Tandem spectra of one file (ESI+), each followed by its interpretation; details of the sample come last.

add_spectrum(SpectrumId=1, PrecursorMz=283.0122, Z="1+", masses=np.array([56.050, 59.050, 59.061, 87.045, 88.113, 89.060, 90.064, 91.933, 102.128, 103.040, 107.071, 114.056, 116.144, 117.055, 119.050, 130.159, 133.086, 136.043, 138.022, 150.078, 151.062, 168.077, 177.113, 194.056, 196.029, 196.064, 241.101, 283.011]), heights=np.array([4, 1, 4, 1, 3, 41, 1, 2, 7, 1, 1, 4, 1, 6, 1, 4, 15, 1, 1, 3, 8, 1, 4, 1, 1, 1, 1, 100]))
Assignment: Small ions: 117.055 C5H9O3+, 89.060 C4H9O2+, 59.061 C2H7N2+, 56.050 C3H6N+. Possible markers: 89.060 (polyethylene glycol unit). Formula: undetermined. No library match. Eluted at 1.7 min.

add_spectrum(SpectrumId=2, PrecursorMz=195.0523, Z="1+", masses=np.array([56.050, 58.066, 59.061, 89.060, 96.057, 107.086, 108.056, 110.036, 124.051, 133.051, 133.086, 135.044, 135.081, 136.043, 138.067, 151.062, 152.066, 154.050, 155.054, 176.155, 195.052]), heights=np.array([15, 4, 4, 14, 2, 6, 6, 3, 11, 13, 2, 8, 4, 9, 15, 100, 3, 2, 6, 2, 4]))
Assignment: C7H7N4O3+; most likely C7H6N4O3 as [M+H]+. No structure assigned. Class: Imidazopyrimidines. Confidence 0.84. Eluted at 1.7 min.
Chance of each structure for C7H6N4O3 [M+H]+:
  Cn1cnc2ncn(C(=O)O)c(=O)c21 (in silico) 0.12
  Cn1cnc2c(=O)n(C(=O)O)cnc21 (in silico) 0.04
  other 0.84
Peaks:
  195.052: precursor
  151.062: C6H7N4O+ (CO2 lost)
  133.051: C6H5N4+ (CH2O3 lost)
  124.051: C5H6N3O+ (C2HNO2 lost)
  108.056: C5H6N3+ (C2HNO3 lost)

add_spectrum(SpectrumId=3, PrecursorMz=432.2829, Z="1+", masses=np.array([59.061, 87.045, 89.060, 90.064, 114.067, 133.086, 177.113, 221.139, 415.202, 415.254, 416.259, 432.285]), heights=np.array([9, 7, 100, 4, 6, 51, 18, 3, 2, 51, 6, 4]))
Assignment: Likely Nonaethylene glycol, OCCOCCOCCOCCOCCOCCOCCOCCOCCO (C18H38O10, [M+NH4]+). Confidence 0.86. Eluted at 1.7 min.
Chance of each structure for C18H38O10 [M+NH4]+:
  Nonaethylene glycol, OCCOCCOCCOCCOCCOCCOCCOCCOCCO 0.86
  other 0.14
Peaks:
  432.285: precursor
  415.254: C18H39O10+ (NH3 lost)
  177.113: C8H17O4+
  133.086: C6H13O3+
  89.060: C4H9O2+
  87.045: C4H7O2+

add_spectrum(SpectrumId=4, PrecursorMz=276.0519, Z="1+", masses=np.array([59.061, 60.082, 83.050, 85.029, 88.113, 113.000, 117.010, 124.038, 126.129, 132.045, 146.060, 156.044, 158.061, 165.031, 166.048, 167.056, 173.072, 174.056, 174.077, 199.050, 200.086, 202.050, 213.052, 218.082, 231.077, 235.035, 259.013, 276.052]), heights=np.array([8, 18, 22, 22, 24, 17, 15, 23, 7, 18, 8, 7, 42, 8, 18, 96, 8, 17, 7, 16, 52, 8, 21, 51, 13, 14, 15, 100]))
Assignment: Small ions: 85.029 C4H5O2+, 60.082 C3H10N+, 59.061 C2H7N2+. Possible markers: 85.029 (the acylcarnitine marker). Formula: undetermined. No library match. Eluted at 1.7 min.

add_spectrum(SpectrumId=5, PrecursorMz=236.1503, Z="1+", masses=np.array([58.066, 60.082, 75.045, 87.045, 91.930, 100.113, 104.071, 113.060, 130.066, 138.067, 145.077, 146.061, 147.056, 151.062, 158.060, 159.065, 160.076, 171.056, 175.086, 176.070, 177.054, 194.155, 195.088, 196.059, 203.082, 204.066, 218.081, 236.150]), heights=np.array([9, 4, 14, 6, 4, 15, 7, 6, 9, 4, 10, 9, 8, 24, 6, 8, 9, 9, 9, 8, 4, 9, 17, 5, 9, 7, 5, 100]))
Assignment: Tentative composition C10H22NO5+. A better scan would help confirm this. Eluted at 1.7 min.

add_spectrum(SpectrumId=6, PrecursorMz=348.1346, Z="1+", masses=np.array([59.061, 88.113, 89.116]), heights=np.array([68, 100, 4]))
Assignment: Small ions: 88.113 C5H14N+, 59.061 C2H7N2+. Tentative formulas, best first: C20H18N3O3+, score 0.53. Top candidate: [M+H]+ of C20H17N3O3. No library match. Eluted at 1.7 min.

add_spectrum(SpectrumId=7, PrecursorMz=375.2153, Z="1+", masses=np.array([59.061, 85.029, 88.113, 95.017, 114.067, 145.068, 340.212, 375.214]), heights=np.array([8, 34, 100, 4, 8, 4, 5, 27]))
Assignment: The ion is C22H31O5+. A better scan would help confirm this. Much of the strong signal is not assigned to this ion. Eluted at 1.7 min.

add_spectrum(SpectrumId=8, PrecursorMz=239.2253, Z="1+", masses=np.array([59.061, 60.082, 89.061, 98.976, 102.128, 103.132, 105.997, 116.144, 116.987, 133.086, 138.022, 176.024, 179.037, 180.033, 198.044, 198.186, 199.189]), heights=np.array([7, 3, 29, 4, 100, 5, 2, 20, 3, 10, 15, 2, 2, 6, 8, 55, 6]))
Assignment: Small ions: 116.144 C7H18N+, 102.128 C6H16N+, 59.061 C2H7N2+. Formula: undetermined. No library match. Eluted at 1.7 min.

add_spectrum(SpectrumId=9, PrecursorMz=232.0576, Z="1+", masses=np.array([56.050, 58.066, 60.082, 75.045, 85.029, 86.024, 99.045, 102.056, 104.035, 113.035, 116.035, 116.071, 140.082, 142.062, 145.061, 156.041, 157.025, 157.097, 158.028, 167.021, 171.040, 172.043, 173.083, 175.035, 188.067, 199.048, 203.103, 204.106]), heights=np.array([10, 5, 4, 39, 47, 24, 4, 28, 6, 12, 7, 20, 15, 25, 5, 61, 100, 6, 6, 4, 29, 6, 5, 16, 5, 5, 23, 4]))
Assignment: Tentative composition C7H10N3O6+. Confidence 0.51. Eluted at 1.7 min.
Peaks:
  188.067: C6H10N3O4+ (CO2 lost)
  175.035: C5H7N2O5+ (C2H3NO lost)
  171.040: C6H7N2O4+ (CH3NO2 lost)
  157.025: C5H5N2O4+ (C2H5NO2 lost)
  156.041: C5H6N3O3+ (C2H4O3 lost)
  145.061: C5H9N2O3+ (C2HNO3 lost)
  142.062: C5H8N3O2+ (C2H2O4 lost)
  116.071: C5H10NO2+
  116.035: C4H6NO3+
  113.035: C4H5N2O2+
  104.035: C3H6NO3+
  102.056: C4H8NO2+
  99.045: C5H7O2+
  86.024: C3H4NO2+
  85.029: C4H5O2+
  75.045: C3H7O2+
  58.066: C3H8N+
  56.050: C3H6N+

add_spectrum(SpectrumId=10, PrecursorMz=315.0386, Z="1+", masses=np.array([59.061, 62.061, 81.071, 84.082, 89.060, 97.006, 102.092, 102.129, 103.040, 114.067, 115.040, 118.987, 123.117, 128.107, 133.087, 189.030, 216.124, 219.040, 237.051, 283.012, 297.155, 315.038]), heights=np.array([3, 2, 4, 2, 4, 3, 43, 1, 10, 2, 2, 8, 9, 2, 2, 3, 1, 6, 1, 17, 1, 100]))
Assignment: Tentative composition C7H18NaO8P2+. Eluted at 1.7 min.

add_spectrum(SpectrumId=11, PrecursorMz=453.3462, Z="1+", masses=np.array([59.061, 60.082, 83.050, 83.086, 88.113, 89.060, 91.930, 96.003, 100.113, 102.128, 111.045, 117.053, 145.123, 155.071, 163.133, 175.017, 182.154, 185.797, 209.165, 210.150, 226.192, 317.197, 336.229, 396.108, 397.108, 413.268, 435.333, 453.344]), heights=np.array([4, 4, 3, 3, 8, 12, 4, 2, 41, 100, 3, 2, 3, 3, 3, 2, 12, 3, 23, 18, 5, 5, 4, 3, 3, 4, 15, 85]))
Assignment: Tentatively O=C1CCCCCNC(=O)CCCCCNC(=O)CCCCCNC(=O)CCCCCN1 (C24H44N4O4, [M+H]+). A better scan would help confirm this. Confidence 0.66. Eluted at 1.7 min.
Chance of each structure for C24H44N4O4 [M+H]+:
  O=C1CCCCCNC(=O)CCCCCNC(=O)CCCCCNC(=O)CCCCCN1 0.66
  other 0.34
Peaks:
  453.344: precursor
  435.333: C24H43N4O3+ (H2O lost)
  336.229: C18H30N3O3+
  226.192: C12H24N3O+
  210.150: C12H20NO2+
  209.165: C12H21N2O+
  182.154: C11H20NO+
  102.128: C6H16N+
  100.113: C6H14N+
  88.113: C5H14N+

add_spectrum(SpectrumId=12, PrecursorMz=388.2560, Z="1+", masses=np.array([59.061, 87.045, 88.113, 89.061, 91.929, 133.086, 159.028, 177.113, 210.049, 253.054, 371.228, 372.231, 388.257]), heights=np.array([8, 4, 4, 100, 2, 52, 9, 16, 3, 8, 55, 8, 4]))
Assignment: Likely Octaethylene glycol, OCCOCCOCCOCCOCCOCCOCCOCCO (C16H34O9, [M+NH4]+). Confidence 0.90. Eluted at 1.7 min.
Chance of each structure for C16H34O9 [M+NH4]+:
  Octaethylene glycol, OCCOCCOCCOCCOCCOCCOCCOCCO 0.90
  other 0.10
Peaks:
  388.257: precursor
  371.228: C16H35O9+ (NH3 lost)
  177.113: C8H17O4+
  133.086: C6H13O3+
  89.061: C4H9O2+
  87.045: C4H7O2+

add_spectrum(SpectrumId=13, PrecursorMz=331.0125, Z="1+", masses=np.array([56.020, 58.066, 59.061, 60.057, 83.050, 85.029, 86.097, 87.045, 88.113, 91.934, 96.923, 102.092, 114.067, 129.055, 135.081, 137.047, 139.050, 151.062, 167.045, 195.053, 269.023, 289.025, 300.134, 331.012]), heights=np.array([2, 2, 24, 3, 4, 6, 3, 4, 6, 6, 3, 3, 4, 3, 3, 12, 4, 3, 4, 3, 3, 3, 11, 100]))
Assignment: Small ions: 88.113 C5H14N+, 87.045 C4H7O2+, 86.097 C5H12N+, 85.029 C4H5O2+, 59.061 C2H7N2+, 58.066 C3H8N+. Formula: undetermined. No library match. Eluted at 1.7 min.

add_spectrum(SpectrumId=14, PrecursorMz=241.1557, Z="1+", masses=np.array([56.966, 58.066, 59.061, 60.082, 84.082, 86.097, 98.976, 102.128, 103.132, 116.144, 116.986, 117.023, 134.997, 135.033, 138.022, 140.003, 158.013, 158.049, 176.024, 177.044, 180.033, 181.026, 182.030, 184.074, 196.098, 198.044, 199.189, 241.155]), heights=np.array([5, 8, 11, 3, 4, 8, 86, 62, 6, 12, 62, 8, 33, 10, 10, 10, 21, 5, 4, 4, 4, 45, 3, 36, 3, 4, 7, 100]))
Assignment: Small ions: 116.144 C7H18N+, 102.128 C6H16N+, 86.097 C5H12N+, 59.061 C2H7N2+, 58.066 C3H8N+. Formula: undetermined. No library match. Eluted at 1.7 min.

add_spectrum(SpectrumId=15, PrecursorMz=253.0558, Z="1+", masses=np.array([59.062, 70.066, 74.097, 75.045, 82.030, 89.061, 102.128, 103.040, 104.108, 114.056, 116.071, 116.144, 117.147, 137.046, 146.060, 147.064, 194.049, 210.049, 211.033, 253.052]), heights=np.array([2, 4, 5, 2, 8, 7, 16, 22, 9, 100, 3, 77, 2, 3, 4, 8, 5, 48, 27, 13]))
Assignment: Tentative composition C7H10N4NaO5+. Another ion of the same compound would help confirm this. Confidence 0.69. Eluted at 1.7 min.
Peaks:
  211.033: C6H8N2NaO5+ (CH2N2 lost)
  210.049: C6H9N3NaO4+ (HNCO lost)
  147.064: C5H8N4Na+
  114.056: C5H8NO2+
  103.040: C4H7O3+
  89.061: C4H9O2+
  82.030: C4H4NO+

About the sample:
Sample origin: Homo sapiens
MS platform: Q-Exactive
Preparation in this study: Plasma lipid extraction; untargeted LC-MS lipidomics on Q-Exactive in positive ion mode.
Sample: clinical group: normal control; material: plasma; method: positive mode LC-MS, Q-Exactive
Project: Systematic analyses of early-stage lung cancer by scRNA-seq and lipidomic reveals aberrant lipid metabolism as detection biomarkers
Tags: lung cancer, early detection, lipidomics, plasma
